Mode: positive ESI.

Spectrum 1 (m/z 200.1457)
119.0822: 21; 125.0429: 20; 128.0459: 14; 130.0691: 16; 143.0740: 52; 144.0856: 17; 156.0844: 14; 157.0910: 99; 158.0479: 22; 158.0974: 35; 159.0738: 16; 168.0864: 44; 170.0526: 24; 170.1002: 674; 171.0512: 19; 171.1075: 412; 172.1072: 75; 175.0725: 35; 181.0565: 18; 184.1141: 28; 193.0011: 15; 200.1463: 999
Candidate ion formulas, none certain: C11H22NS+ (score 0.65, explains 46%). Top candidate: [M+H]+ of C11H21NS. If C11H22NS+: assigned ions: 184.1141 C10H18NS+, 170.1002 C9H16NS+. RT 3.9 min.

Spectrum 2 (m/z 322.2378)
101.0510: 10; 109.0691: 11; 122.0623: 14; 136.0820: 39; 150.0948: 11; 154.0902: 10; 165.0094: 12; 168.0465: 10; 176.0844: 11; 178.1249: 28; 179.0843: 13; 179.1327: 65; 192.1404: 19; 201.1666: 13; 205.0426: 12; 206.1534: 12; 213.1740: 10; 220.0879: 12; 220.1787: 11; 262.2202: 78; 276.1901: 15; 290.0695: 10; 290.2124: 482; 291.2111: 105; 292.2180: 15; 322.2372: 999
Tentative composition C19H32NO3+. A better scan would help confirm this. Estimated probability 0.78. RT 4.4 min.
Fragment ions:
290.2124 C18H28NO2+
322.2372 C19H32NO3+ (precursor)

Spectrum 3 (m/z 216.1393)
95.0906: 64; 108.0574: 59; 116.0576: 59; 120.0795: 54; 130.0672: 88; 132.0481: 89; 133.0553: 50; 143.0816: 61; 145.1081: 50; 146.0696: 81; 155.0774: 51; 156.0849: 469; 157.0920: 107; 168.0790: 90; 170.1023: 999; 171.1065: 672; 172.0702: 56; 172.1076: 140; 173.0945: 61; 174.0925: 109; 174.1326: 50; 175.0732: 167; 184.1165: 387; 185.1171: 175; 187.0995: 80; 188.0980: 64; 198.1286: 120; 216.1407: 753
Losses from the precursor: H2O to 198.1286, C3H6 to 174.0925. RT 4.5 min.

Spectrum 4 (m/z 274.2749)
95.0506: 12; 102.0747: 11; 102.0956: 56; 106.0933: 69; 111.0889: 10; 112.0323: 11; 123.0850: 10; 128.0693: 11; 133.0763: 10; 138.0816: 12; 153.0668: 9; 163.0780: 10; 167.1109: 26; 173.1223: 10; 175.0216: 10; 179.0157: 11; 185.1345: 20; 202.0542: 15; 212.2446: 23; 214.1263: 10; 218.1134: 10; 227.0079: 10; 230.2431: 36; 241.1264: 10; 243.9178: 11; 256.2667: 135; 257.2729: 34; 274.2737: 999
Tentative composition C16H36NO2+. A better scan would help confirm this. RT 4.7 min.

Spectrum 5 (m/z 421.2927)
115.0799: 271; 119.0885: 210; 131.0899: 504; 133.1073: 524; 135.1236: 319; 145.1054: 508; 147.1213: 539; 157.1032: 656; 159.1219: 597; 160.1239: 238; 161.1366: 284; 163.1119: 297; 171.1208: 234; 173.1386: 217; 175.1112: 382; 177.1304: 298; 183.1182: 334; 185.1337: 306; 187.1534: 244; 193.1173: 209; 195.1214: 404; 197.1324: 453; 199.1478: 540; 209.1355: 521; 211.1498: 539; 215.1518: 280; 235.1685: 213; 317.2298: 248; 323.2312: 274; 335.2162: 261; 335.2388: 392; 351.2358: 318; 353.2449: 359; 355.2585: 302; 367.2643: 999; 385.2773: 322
Composition C25H41O5+; not identified further. Much of the strong signal is not assigned to this ion. RT 4.7 min.

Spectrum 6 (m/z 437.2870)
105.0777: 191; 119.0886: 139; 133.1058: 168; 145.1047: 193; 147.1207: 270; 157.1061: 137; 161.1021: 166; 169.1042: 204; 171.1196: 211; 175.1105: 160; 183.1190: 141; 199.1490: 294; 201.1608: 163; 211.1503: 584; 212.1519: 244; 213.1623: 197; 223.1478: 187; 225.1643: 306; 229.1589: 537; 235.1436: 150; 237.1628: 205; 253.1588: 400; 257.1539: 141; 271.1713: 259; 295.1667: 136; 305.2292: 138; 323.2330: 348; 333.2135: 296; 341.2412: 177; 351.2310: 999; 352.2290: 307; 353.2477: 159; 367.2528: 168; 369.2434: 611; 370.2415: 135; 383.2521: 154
Tentative composition C25H41O6+. Much of the strong signal is not assigned to this ion. RT 4.8 min.

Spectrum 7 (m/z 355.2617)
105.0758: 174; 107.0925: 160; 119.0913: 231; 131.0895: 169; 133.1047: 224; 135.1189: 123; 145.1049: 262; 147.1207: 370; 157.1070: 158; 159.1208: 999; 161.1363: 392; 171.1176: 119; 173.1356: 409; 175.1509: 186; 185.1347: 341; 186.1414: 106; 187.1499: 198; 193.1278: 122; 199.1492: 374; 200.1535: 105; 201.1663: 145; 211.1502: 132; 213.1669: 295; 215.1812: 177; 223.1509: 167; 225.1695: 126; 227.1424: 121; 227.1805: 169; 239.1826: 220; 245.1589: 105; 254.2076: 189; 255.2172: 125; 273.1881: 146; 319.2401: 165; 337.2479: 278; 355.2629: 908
Composition C24H35O2+; not identified further. Much of the strong signal is not assigned to this ion. RT 4.8 min.

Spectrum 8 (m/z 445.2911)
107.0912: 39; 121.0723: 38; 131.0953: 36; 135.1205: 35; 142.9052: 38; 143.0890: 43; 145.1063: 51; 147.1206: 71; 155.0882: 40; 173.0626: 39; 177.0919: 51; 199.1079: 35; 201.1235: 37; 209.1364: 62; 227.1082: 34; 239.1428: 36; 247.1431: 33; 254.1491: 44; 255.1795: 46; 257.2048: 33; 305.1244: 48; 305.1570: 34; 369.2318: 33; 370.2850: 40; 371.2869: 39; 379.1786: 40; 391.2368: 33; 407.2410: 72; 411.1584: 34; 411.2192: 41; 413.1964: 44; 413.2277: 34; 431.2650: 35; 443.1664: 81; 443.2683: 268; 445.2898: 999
Tentative composition C27H41O5+. A better scan would help confirm this. RT 4.9 min.

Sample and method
Source given for the study: animalia
Instrument: maXis
Preparation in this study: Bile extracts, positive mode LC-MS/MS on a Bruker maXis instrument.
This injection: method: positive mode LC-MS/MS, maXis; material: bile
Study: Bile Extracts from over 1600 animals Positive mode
